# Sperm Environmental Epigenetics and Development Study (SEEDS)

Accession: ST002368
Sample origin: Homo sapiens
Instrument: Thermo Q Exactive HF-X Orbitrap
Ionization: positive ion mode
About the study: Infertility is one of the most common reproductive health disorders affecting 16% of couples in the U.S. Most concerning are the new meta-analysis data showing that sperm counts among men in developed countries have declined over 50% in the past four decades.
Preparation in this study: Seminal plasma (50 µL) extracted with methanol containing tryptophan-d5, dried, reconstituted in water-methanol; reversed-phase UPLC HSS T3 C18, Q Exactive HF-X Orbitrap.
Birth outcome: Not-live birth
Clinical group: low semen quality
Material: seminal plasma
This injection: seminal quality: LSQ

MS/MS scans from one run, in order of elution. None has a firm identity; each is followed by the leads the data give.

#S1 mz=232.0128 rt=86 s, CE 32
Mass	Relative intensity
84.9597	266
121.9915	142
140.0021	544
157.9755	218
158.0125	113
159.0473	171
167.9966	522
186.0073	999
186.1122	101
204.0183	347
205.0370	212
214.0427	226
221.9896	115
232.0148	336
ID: Likely calcium adduct ion: CaC6H10NO6+. This scan alone may not settle the call. The spectrum may be mixed.

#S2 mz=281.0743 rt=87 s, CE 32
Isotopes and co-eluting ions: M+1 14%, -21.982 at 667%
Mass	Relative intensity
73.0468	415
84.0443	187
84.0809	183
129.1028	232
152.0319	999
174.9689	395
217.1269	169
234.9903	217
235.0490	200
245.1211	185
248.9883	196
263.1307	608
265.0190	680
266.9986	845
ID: Likely siloxane background ion. This scan alone may not settle the call.

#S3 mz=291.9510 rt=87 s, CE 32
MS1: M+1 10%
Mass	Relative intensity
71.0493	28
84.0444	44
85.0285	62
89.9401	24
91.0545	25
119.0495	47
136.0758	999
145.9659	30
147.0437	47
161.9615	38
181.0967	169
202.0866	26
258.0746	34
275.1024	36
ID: Likely inorganic or metal-containing ion. This scan alone may not settle the call.

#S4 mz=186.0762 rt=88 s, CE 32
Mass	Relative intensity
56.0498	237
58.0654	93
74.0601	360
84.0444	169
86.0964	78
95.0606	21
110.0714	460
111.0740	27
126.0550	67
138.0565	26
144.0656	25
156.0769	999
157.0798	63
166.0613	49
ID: Tentative composition C8H12NO4+. May be an in-source fragment. The spectrum may be mixed.

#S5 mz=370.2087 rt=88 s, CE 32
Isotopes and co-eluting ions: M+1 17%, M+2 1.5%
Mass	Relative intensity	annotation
86.0964	49	C5H12N+
101.0711	41	C4H9N2O+
110.0715	312	C5H8N3+
142.1225	26
156.0770	999	C6H10N3O2+
187.1443	205	C9H19N2O2+
269.1603	25
370.2088	188	C16H28N5O5+ precursor
ID: Tentatively CC(C)CC(N)C(=O)NC(C(=O)NC(Cc1cnc[nH]1)C(=O)O)C(C)O or a related isomer (C16H27N5O5, [M+H]+).

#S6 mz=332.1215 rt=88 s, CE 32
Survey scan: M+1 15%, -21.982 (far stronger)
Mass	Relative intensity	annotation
84.0810	7
123.0532	33	C4H8N2NaO+
129.1025	7
151.0480	152	C5H8N2NaO2+
152.0320	112	C5H7NNaO3+
158.0583	41	C8H9NNaO+
169.0584	270	C5H10N2NaO3+
180.0269	37	C6H7NNaO4+
204.0638	24	C9H11NNaO3+
225.0732	8
298.0682	38
314.1104	9
315.0956	34	C14H16N2NaO5+
332.1216	999	C14H19N3NaO5+ precursor
ID: Likely tyrosylglutamine, NC(=O)CCC(NC(=O)C(N)Cc1ccc(O)cc1)C(=O)O or a close isomer (C14H19N3O5, [M+Na]+).
Chance of each structure for C14H19N3O5 [M+Na]+: tyrosylglutamine, NC(=O)CCC(NC(=O)C(N)Cc1ccc(O)cc1)C(=O)O 0.74; something else 0.26

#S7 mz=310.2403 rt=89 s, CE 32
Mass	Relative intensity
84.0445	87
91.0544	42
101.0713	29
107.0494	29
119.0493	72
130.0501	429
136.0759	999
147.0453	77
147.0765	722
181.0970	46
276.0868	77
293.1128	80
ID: Small ions: 84.0445 C4H6NO+. No formula scored well. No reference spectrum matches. The spectrum may be mixed.

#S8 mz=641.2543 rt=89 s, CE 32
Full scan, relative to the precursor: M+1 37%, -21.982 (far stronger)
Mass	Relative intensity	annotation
151.0486	77	C5H8N2NaO2+
152.0321	51	C5H7NNaO3+
158.0578	21
169.0581	112	C5H10N2NaO3+
306.1297	33
315.0938	20
332.1216	999
ID: Tentatively tyrosylglutamine, NC(=O)CCC(NC(=O)C(N)Cc1ccc(O)cc1)C(=O)O or a related isomer (C14H19N3O5, [2M+Na]+). Another ion of the same compound would help confirm this.

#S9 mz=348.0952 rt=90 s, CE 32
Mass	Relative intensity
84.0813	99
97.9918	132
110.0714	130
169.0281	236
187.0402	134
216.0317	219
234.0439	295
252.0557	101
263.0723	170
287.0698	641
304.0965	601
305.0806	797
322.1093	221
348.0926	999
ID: Small ions: 110.0714 C5H8N3+, 84.0813 C5H10N+. Possible markers: 110.0714 (histidine immonium). No formula scored well. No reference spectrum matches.

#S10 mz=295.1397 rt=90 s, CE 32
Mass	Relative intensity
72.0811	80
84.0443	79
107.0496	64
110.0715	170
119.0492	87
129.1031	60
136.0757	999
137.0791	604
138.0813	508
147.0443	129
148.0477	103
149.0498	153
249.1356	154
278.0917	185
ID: Small ions: 136.0757 C8H10NO+, 110.0715 C5H8N3+, 84.0443 C4H6NO+, 72.0811 C4H10N+. Possible markers: 136.0757 (tyrosine immonium), 110.0715 (histidine immonium). No formula scored well. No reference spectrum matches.

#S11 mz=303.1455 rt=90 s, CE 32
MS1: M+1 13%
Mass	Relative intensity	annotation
110.0715	450	C5H8N3+
120.0809	190	C8H10N+
156.0770	999	C6H10N3O2+
166.0614	50	C7H8N3O2+
212.1181	47	C13H14N3+
257.1394	51	C14H17N4O+
268.1086	39
285.1345	193	C15H17N4O2+
303.1450	235	C15H19N4O3+ precursor
ID: Tentatively Phe-his, NC(Cc1ccccc1)C(=O)NC(Cc1cnc[nH]1)C(=O)O or a related isomer (C15H18N4O3, [M+H]+). Likely class: Carboxylic acids and derivatives.
Chance of each structure for C15H18N4O3 [M+H]+: Phe-his, NC(Cc1ccccc1)C(=O)NC(Cc1cnc[nH]1)C(=O)O 0.69; NC(Cc1ccccc1)C(=O)C(c1cnc[nH]1)C(N)C(=O)O 0.05; something else 0.26

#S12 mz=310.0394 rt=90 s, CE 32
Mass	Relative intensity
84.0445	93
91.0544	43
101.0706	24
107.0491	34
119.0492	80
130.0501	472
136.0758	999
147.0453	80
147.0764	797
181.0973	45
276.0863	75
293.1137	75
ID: Small ions: 136.0758 C8H10NO+, 130.0501 C5H8NO3+, 84.0445 C4H6NO+. Possible markers: 136.0758 (tyrosine immonium). No formula scored well. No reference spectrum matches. The spectrum may be mixed.

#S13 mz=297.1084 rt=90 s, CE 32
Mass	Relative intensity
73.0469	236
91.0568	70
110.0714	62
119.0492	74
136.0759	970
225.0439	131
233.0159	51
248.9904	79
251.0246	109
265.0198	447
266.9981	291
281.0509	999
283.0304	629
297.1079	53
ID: Likely siloxane background ion. The spectrum may be mixed.

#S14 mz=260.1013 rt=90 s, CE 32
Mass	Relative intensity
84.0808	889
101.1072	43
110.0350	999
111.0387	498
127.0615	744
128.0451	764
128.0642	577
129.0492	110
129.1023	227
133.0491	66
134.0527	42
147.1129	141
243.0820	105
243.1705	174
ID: Small ions: 147.1129 C6H15N2O2+, 129.1023 C6H13N2O+, 110.0350 C4H4N3O+, 84.0808 C5H10N+. Possible markers: 84.0808 (lysine or pipecolate immonium). No formula scored well. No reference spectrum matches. The spectrum may be mixed.

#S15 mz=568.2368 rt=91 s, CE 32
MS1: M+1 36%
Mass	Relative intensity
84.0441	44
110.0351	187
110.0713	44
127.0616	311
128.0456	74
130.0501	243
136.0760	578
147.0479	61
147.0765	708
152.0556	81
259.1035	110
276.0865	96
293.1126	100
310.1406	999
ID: Small ions: 147.0765 C5H11N2O3+, 136.0760 C8H10NO+, 130.0501 C5H8NO3+, 110.0351 C4H4N3O+. Possible markers: 136.0760 (tyrosine immonium). No formula scored well. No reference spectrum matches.

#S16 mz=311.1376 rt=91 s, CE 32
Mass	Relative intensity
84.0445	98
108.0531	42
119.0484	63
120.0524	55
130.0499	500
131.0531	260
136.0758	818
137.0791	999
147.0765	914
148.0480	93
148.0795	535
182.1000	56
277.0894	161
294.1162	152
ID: Small ions: 147.0765 C5H11N2O3+, 136.0758 C8H10NO+, 130.0499 C5H8NO3+, 84.0445 C4H6NO+. Possible markers: 136.0758 (tyrosine immonium). No formula scored well. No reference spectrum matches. The spectrum may be mixed.

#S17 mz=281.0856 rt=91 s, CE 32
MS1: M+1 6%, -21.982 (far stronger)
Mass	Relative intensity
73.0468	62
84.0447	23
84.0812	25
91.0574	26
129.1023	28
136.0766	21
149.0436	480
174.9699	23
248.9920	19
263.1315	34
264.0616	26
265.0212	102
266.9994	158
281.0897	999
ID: Neutral losses: C5H8O4 to 149.0436. Small ions: 129.1023 C6H13N2O+. No formula scored well. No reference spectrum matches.

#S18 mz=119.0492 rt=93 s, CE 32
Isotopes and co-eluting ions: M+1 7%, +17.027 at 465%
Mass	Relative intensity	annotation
65.0388	43	C5H5+
91.0543	999	C7H7+
119.0493	524	C8H7O+ precursor
ID: Composition C8H7O+; not identified further.
Chance of each structure: Phenylacetic acid, O=C(O)Cc1ccccc1 as [M+H-H2O]+ 0.30; 4-ethenylidenecyclohexa-2,5-dien-1-one, C=C=C1C=CC(=O)C=C1 as [M+H]+ 0.04; something else 0.66

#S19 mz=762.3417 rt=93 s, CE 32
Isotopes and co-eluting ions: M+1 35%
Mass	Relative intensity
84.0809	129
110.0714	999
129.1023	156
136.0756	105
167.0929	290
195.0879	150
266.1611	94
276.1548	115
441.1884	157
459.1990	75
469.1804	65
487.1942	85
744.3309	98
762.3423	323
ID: Small ions: 167.0929 C7H11N4O+, 136.0756 C8H10NO+, 129.1023 C6H13N2O+, 110.0714 C5H8N3+, 84.0809 C5H10N+. Possible markers: 110.0714 (histidine immonium). No formula scored well. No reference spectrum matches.

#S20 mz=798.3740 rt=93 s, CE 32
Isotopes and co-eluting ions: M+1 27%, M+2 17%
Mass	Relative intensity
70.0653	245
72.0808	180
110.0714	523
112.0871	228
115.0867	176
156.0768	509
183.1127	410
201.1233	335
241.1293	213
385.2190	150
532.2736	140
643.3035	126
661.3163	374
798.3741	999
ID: Small ions: 156.0768 C6H10N3O2+, 115.0867 C5H11N2O+, 112.0871 C5H10N3+, 110.0714 C5H8N3+, 72.0808 C4H10N+, 70.0653 C4H8N+. Possible markers: 110.0714 (histidine immonium), 70.0653 (proline immonium). No formula scored well. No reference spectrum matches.

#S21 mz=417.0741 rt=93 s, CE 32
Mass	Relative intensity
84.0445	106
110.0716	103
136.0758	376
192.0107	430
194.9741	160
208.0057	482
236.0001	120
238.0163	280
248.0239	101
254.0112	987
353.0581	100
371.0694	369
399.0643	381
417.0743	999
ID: Likely iron adduct ion: FeC18H21N2O6+.

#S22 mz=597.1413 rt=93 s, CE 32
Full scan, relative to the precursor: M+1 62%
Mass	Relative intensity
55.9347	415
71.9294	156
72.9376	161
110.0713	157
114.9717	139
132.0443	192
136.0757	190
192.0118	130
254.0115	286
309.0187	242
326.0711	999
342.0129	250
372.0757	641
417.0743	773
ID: Small ions: 136.0757 C8H10NO+, 110.0713 C5H8N3+. Possible markers: 136.0757 (tyrosine immonium), 110.0713 (histidine immonium). No formula scored well. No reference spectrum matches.

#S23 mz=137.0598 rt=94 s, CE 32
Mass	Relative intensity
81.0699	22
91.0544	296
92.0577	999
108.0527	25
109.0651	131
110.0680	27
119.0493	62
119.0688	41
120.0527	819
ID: Ion C8H9O2+, likely [M+H]+ of C8H8O2; structure open. Some main peaks are unassigned, so the spectrum may be mixed. The spectrum may be mixed.

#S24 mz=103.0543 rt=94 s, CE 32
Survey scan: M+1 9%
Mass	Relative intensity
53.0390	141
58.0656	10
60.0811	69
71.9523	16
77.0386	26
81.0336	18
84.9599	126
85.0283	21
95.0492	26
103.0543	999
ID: Composition C8H7+; not identified further.

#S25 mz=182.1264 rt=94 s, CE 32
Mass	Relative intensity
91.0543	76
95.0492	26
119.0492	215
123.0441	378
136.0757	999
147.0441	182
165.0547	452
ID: No formula scored well. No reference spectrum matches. The spectrum may be mixed.

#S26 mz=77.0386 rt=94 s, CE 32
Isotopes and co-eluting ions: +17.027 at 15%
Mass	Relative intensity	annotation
50.0154	88
51.0233	999	C4H3+
53.0389	234
57.4211	26
63.9617	24
77.0386	372	C6H5+ precursor
ID: Composition C6H5+; not identified further.

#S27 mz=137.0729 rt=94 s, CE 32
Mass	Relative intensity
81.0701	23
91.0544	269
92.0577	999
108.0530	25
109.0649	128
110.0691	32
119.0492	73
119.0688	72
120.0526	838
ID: Small ions: 109.0649 C7H9O+, 91.0544 C7H7+. Possible markers: 91.0544 (benzyl or tropylium). No formula scored well. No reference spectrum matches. The spectrum may be mixed.

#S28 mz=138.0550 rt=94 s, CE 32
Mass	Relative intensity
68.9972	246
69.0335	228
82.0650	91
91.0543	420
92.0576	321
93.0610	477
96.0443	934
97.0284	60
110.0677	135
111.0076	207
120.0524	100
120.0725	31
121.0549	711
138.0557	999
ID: Composition C7H8NO2+; not identified further. May be an in-source fragment. The spectrum may be mixed.

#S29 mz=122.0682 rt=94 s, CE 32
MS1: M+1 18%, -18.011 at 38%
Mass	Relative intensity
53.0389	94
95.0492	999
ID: Composition C8H9O+; not identified further. The selected precursor is its M+1 isotope peak.
